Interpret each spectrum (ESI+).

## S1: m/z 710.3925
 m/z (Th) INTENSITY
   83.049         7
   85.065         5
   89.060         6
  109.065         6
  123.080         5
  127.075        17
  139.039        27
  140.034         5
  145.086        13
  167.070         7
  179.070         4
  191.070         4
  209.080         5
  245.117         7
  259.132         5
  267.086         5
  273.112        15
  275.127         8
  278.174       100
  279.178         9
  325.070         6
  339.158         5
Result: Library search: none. Ranked ion formulas (unconfirmed): C33H60NO15+ 0.26. Fragments with one fitting formula: 145.086 C7H13O3+, 139.039 C7H7O3+, 127.075 C7H11O2+, 109.065 C7H9O+, 89.060 C4H9O2+, 83.049 C5H7O+. RT = 396 s

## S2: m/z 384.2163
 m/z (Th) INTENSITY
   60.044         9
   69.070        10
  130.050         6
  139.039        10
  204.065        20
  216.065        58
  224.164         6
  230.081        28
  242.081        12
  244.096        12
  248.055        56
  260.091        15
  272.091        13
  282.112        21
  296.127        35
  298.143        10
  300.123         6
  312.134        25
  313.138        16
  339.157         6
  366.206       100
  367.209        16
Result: C23H30NO4+; most likely C23H29NO4 as [M+H]+. No structure assigned. Confidence 0.81. RT = 414 s.
Assigned peaks: m/z 60.044 C2H6NO+; m/z 69.070 C5H9+; m/z 130.050 C5H8NO3+; m/z 139.039 C7H7O3+; m/z 204.065 C11H10NO3+ loss of C12H20O; m/z 216.065 C12H10NO3+ loss of C11H20O; m/z 224.164 C13H22NO2+ loss of C10H8O2; m/z 230.081 C13H12NO3+ loss of C10H18O; m/z 242.081 C14H12NO3+ loss of C9H18O; m/z 244.096 C14H14NO3+ loss of C9H16O; m/z 260.091 C14H14NO4+ loss of C9H16; m/z 272.091 C15H14NO4+ loss of C8H16; m/z 282.112 C17H16NO3+ loss of C6H14O; m/z 296.127 C18H18NO3+ loss of C5H12O; m/z 298.143 C18H20NO3+ loss of C5H10O; m/z 300.123 C17H18NO4+ loss of C6H12; m/z 312.134 C19H20O4+•; m/z 339.157 C21H23O4+ loss of C2H7N; m/z 366.206 C23H28NO3+ loss of H2O
Ranked candidates for C23H29NO4 [M+H]+: CCC=C(C)CC(C)CC(C)C(=O)c1c(O)c(-c2ccc(O)cc2)c[nH]c1=O (in silico): 0.11; something else: 0.89

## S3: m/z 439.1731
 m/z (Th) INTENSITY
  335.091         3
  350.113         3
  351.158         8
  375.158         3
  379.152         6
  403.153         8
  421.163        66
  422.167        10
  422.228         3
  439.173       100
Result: Ion formula probably C25H27O7+. Confidence 0.79. RT = 393 s.
Assigned peaks: m/z 335.091 C20H15O5+ loss of C5H12O2; m/z 351.158 C22H23O4+ loss of C3H4O3; m/z 375.158 C24H23O4+ loss of CH2O2 + H2O; m/z 379.152 C23H23O5+ loss of C2H4O2; m/z 403.153 C25H23O5+ loss of 2 H2O; m/z 421.163 C25H25O6+ loss of H2O; m/z 439.173 precursor

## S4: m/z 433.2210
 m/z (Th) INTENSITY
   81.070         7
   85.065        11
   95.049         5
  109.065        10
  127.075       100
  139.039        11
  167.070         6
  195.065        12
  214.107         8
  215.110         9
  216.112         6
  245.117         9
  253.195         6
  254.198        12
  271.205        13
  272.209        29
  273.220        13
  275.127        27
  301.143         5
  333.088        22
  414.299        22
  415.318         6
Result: C24H33O7+; most likely C24H32O7 as [M+H]+. No structure assigned. Confidence 0.84. RT = 403 s.
Assigned peaks: m/z 81.070 C6H9+; m/z 85.065 C5H9O+; m/z 95.049 C6H7O+; m/z 109.065 C7H9O+; m/z 127.075 C7H11O2+; m/z 139.039 C7H7O3+; m/z 167.070 C9H11O3+; m/z 195.065 C10H11O4+; m/z 245.117 C15H17O3+ loss of C9H16O4; m/z 253.195 C19H25+ loss of C5H8O7; m/z 271.205 C19H27O+ loss of C5H6O6; m/z 273.220 C19H29O+ loss of C5H4O6; m/z 275.127 C16H19O4+ loss of C8H14O3; m/z 301.143 C18H21O4+ loss of C6H12O3

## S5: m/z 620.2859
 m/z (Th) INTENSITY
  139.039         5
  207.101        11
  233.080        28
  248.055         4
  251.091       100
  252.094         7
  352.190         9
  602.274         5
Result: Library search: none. Ranked ion formulas (unconfirmed): C35H42NO9+ 0.40. RT = 393 s

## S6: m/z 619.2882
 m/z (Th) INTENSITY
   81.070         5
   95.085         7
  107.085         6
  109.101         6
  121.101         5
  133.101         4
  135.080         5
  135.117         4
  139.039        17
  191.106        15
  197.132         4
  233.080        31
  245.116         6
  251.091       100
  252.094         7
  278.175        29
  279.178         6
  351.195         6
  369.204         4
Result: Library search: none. No confident formula. Fragments with one fitting formula: 139.039 C7H7O3+, 135.080 C9H11O+, 121.101 C9H13+, 109.101 C8H13+, 107.085 C8H11+, 95.085 C7H11+. RT = 415 s

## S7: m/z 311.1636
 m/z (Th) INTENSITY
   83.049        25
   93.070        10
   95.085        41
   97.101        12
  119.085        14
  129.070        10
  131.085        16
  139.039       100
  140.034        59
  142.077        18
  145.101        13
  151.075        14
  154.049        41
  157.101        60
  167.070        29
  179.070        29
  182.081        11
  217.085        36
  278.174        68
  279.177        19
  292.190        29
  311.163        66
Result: Ion formula probably C20H23O3+. Confidence 0.82. RT = 411 s.
Assigned peaks: m/z 83.049 C5H7O+; m/z 93.070 C7H9+; m/z 95.085 C7H11+; m/z 97.101 C7H13+; m/z 119.085 C9H11+ loss of C11H12O3; m/z 129.070 C10H9+ loss of C10H14O3; m/z 131.085 C10H11+ loss of C10H12O3; m/z 139.039 C7H7O3+ loss of C13H16; m/z 142.077 C11H10+•; m/z 145.101 C11H13+ loss of C9H10O3; m/z 151.075 C9H11O2+ loss of C11H12O; m/z 157.101 C12H13+ loss of C8H10O3; m/z 167.070 C9H11O3+ loss of C11H12; m/z 179.070 C10H11O3+ loss of C10H12; m/z 217.085 C13H13O3+ loss of C7H10; m/z 311.163 precursor

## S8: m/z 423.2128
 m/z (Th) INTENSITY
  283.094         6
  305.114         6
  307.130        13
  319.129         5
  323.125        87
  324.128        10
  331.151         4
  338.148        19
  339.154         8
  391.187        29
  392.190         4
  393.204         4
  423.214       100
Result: Ion formula probably C24H32NaO5+. Confidence 0.51. RT = 406 s.
Assigned peaks: m/z 283.094 C15H16NaO4+ loss of C9H16O; m/z 305.114 C18H18NaO3+ loss of C6H14O2; m/z 307.130 C18H20NaO3+ loss of C6H12O2; m/z 319.129 C19H20NaO3+ loss of C5H12O2; m/z 323.125 C18H20NaO4+ loss of C6H12O; m/z 331.151 C17H24NaO5+ loss of C7H8; m/z 338.148 C19H23NaO4+•; m/z 391.187 C23H28NaO4+ loss of CH4O; m/z 393.204 C23H30NaO4+ loss of CH2O; m/z 423.214 precursor

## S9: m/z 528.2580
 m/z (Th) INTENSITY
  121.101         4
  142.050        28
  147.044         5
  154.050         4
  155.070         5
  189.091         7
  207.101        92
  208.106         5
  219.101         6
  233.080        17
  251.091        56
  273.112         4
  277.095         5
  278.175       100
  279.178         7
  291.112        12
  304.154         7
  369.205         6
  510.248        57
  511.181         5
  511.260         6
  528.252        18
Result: Ion formula probably C29H38NO8+. Confidence 0.83. RT = 383 s.
Assigned peaks: m/z 121.101 C9H13+; m/z 142.050 C6H8NO3+; m/z 147.044 C9H7O2+; m/z 154.050 C7H8NO3+; m/z 155.070 C8H11O3+; m/z 189.091 C12H13O2+; m/z 207.101 C12H15O3+; m/z 219.101 C13H15O3+; m/z 233.080 C13H13O4+; m/z 251.091 C13H15O5+; m/z 273.112 C16H17O4+; m/z 278.175 C16H24NO3+; m/z 304.154 C17H22NO4+; m/z 369.205 C23H29O4+ loss of C6H9NO4; m/z 510.248 C29H36NO7+ loss of H2O; m/z 528.252 precursor

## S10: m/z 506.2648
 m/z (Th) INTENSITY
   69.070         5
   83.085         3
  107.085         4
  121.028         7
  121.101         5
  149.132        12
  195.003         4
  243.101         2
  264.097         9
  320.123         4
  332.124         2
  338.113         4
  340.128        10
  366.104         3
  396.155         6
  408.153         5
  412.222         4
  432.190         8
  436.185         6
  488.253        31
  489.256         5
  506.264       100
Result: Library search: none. Ranked ion formulas (unconfirmed): C29H36N3O5+ 0.19. Fragments with one fitting formula: 149.132 C11H17+, 121.101 C9H13+, 107.085 C8H11+, 83.085 C6H11+, 69.070 C5H9+. RT = 402 s

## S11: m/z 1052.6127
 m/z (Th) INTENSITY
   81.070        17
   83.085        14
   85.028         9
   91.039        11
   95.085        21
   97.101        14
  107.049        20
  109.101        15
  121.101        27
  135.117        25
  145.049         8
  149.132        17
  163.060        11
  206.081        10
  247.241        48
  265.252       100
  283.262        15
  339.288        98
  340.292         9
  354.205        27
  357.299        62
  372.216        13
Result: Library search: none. No confident formula. Fragments with one fitting formula: 149.132 C11H17+, 135.117 C10H15+, 121.101 C9H13+, 109.101 C8H13+, 107.049 C7H7O+, 97.101 C7H13+, 95.085 C7H11+, 91.039 C3H7O3+, 85.028 C4H5O2+, 83.085 C6H11+, 81.070 C6H9+. RT = 390 s

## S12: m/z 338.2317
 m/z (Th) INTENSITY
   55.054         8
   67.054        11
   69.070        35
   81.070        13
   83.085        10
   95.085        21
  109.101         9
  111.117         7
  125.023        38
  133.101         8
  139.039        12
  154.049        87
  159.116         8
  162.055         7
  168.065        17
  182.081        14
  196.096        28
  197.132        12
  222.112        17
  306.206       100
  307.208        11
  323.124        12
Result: C19H32NO4+; most likely C19H31NO4 as [M+H]+. No structure assigned. Confidence 0.85. RT = 411 s.
Assigned peaks: m/z 55.054 C4H7+; m/z 67.054 C5H7+; m/z 69.070 C5H9+; m/z 81.070 C6H9+; m/z 83.085 C6H11+; m/z 95.085 C7H11+; m/z 109.101 C8H13+; m/z 111.117 C8H15+; m/z 125.023 C6H5O3+; m/z 133.101 C10H13+; m/z 139.039 C7H7O3+ loss of C12H25NO; m/z 154.049 C7H8NO3+ loss of C12H24O; m/z 159.116 C12H15+ loss of C7H17NO4; m/z 162.055 C9H8NO2+ loss of C10H24O2; m/z 168.065 C8H10NO3+ loss of C11H22O; m/z 182.081 C9H12NO3+ loss of C10H20O; m/z 196.096 C10H14NO3+ loss of C9H18O; m/z 222.112 C12H16NO3+ loss of C7H16O; m/z 306.206 C18H28NO3+ loss of CH4O

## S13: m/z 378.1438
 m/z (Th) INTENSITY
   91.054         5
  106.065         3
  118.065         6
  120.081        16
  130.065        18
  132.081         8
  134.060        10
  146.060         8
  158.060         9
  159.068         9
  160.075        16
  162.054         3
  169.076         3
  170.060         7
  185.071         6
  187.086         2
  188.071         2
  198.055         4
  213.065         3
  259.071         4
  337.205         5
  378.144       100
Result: Ion formula probably C21H20N3O4+. Confidence 0.58. RT = 397 s.
Assigned peaks: m/z 91.054 C7H7+; m/z 106.065 C7H8N+; m/z 118.065 C8H8N+; m/z 120.081 C8H10N+; m/z 130.065 C9H8N+; m/z 132.081 C9H10N+; m/z 134.060 C8H8NO+; m/z 146.060 C9H8NO+; m/z 158.060 C10H8NO+; m/z 159.068 C10H9NO+•; m/z 160.075 C10H10NO+; m/z 162.054 C9H8NO2+; m/z 169.076 C11H9N2+; m/z 170.060 C11H8NO+; m/z 185.071 C11H9N2O+ loss of C10H11NO3; m/z 187.086 C11H11N2O+ loss of C10H9NO3; m/z 188.071 C11H10NO2+ loss of C10H10N2O2; m/z 198.055 C12H8NO2+ loss of C9H12N2O2; m/z 213.065 C12H9N2O2+ loss of C9H11NO2; m/z 259.071 C13H11N2O4+ loss of C8H9N; m/z 378.144 precursor

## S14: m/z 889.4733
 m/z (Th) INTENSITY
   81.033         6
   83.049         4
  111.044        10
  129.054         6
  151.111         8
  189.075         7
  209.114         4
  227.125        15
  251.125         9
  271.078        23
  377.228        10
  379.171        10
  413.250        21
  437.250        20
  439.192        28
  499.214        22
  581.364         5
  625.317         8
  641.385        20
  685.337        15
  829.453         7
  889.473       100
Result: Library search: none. No confident formula. Losses from the precursor: C2H4O2 to 829.453. Fragments with one fitting formula: 151.111 C10H15O+, 129.054 C6H9O3+, 111.044 C6H7O2+, 83.049 C5H7O+, 81.033 C5H5O+. RT = 413 s

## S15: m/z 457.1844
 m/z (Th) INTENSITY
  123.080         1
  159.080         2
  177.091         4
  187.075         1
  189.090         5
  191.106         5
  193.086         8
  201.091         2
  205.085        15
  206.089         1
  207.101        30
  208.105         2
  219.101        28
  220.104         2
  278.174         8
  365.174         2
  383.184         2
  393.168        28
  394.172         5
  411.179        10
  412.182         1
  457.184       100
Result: C25H29O8+; most likely C25H28O8 as [M+H]+. No structure assigned. Confidence 0.78. RT = 410 s.
Assigned peaks: m/z 123.080 C8H11O+; m/z 159.080 C11H11O+; m/z 177.091 C11H13O2+; m/z 187.075 C12H11O2+; m/z 189.090 C12H13O2+; m/z 191.106 C12H15O2+; m/z 193.086 C11H13O3+; m/z 201.091 C13H13O2+; m/z 205.085 C12H13O3+; m/z 207.101 C12H15O3+; m/z 219.101 C13H15O3+; m/z 365.174 C23H25O4+ loss of C2H4O4; m/z 383.184 C23H27O5+ loss of C2H2O3; m/z 393.168 C24H25O5+ loss of CH2O2 + H2O; m/z 411.179 C24H27O6+ loss of CH2O2; m/z 457.184 precursor

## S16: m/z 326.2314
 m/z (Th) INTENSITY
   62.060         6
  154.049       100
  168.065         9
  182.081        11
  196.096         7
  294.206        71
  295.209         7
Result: Ion formula probably C18H32NO4+. Confidence 0.78. RT = 414 s.
Assigned peaks: m/z 62.060 C2H8NO+; m/z 154.049 C7H8NO3+ loss of C11H24O; m/z 168.065 C8H10NO3+ loss of C10H22O; m/z 182.081 C9H12NO3+ loss of C9H20O; m/z 196.096 C10H14NO3+ loss of C8H18O; m/z 294.206 C17H28NO3+ loss of CH4O

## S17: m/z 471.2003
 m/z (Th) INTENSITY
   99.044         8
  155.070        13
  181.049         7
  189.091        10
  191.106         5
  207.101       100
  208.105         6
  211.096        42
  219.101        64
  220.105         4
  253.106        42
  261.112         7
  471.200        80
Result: C26H31O8+; most likely C26H30O8 as [M+H]+. No structure assigned. Confidence 0.88. RT = 395 s.
Assigned peaks: m/z 99.044 C5H7O2+; m/z 155.070 C8H11O3+; m/z 181.049 C9H9O4+; m/z 189.091 C12H13O2+; m/z 191.106 C12H15O2+; m/z 207.101 C12H15O3+; m/z 211.096 C11H15O4+; m/z 219.101 C13H15O3+; m/z 253.106 C13H17O5+; m/z 261.112 C15H17O4+; m/z 471.200 precursor

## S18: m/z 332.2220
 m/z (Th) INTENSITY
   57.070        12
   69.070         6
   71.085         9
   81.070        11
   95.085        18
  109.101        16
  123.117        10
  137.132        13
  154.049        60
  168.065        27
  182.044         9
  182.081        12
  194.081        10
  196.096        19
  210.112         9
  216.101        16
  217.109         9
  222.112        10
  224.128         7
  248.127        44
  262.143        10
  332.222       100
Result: Ion formula probably C20H30NO3+. Confidence 0.78. RT = 408 s.
Assigned peaks: m/z 57.070 C4H9+; m/z 69.070 C5H9+; m/z 71.085 C5H11+; m/z 81.070 C6H9+; m/z 95.085 C7H11+; m/z 109.101 C8H13+; m/z 123.117 C9H15+; m/z 137.132 C10H17+ loss of C10H13NO3; m/z 154.049 C7H8NO3+ loss of C13H22; m/z 168.065 C8H10NO3+ loss of C12H20; m/z 182.081 C9H12NO3+ loss of C11H18; m/z 194.081 C10H12NO3+ loss of C10H18; m/z 196.096 C10H14NO3+ loss of C10H16; m/z 210.112 C11H16NO3+ loss of C9H14; m/z 216.101 C13H14NO2+ loss of C7H16O; m/z 217.109 C13H15NO2+•; m/z 222.112 C12H16NO3+ loss of C8H14; m/z 224.128 C12H18NO3+ loss of C8H12; m/z 248.127 C14H18NO3+ loss of C6H12; m/z 262.143 C15H20NO3+ loss of C5H10; m/z 332.222 precursor

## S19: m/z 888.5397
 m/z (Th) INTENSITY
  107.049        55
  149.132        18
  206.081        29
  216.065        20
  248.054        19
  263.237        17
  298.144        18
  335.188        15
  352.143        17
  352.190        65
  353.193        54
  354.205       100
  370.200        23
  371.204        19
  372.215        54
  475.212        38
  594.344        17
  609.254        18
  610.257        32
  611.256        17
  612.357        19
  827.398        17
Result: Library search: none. No confident formula. Fragments with one fitting formula: 149.132 C11H17+, 107.049 C7H7O+. RT = 394 s

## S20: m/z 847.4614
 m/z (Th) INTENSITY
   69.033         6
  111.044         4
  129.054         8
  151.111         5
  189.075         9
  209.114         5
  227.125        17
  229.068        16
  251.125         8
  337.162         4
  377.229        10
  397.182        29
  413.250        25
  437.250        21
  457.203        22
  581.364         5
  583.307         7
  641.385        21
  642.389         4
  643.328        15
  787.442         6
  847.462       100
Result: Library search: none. No confident formula. Losses from the precursor: C2H4O2 to 787.442. Fragments with one fitting formula: 151.111 C10H15O+, 129.054 C6H9O3+, 111.044 C6H7O2+, 69.033 C4H5O+. RT = 399 s

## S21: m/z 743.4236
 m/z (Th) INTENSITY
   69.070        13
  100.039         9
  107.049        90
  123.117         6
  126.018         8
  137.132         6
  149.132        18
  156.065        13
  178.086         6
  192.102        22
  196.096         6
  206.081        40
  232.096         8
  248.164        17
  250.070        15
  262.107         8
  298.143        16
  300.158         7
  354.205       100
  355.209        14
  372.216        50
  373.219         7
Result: Ion formula probably C44H59N2O8+. This ion alone may not settle the call. Confidence 0.74. RT = 388 s.
Assigned peaks: m/z 69.070 C5H9+; m/z 100.039 C4H6NO2+; m/z 107.049 C7H7O+; m/z 123.117 C9H15+; m/z 126.018 C5H4NO3+; m/z 137.132 C10H17+; m/z 149.132 C11H17+; m/z 156.065 C7H10NO3+; m/z 178.086 C10H12NO2+; m/z 192.102 C11H14NO2+; m/z 196.096 C10H14NO3+; m/z 206.081 C11H12NO3+; m/z 232.096 C13H14NO3+; m/z 248.164 C15H22NO2+; m/z 250.070 C12H12NO5+; m/z 262.107 C14H16NO4+; m/z 298.143 C18H20NO3+; m/z 300.158 C18H22NO3+; m/z 354.205 C22H28NO3+; m/z 372.216 C22H30NO4+

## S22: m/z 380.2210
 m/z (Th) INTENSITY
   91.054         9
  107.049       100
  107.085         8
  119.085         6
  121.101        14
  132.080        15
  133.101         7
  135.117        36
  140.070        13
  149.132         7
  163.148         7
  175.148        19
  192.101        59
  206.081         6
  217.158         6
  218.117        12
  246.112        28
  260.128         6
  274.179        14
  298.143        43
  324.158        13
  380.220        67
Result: C24H30NO3+; most likely C24H29NO3 as [M+H]+. No structure assigned. Confidence 0.81. RT = 406 s.
Assigned peaks: m/z 91.054 C7H7+; m/z 107.049 C7H7O+; m/z 107.085 C8H11+; m/z 119.085 C9H11+; m/z 121.101 C9H13+; m/z 132.080 C9H10N+; m/z 133.101 C10H13+; m/z 135.117 C10H15+; m/z 140.070 C7H10NO2+; m/z 149.132 C11H17+; m/z 163.148 C12H19+; m/z 175.148 C13H19+; m/z 192.101 C11H14NO2+ loss of C13H16O; m/z 206.081 C11H12NO3+ loss of C13H18; m/z 217.158 C15H21O+ loss of C9H9NO2; m/z 218.117 C13H16NO2+ loss of C11H14O; m/z 246.112 C14H16NO3+ loss of C10H14; m/z 260.128 C15H18NO3+ loss of C9H12; m/z 274.179 C17H24NO2+ loss of C7H6O; m/z 298.143 C18H20NO3+ loss of C6H10; m/z 324.158 C20H22NO3+ loss of C4H8; m/z 380.220 precursor

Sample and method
Organism listed for the study: Alternaria
MS platform: Q Exactive
Extract: ethyl acetate
Time: 3 weeks
Material: fungal culture extract
Method: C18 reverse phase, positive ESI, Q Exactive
Title: Chemical and Genetic Fungal Diversity
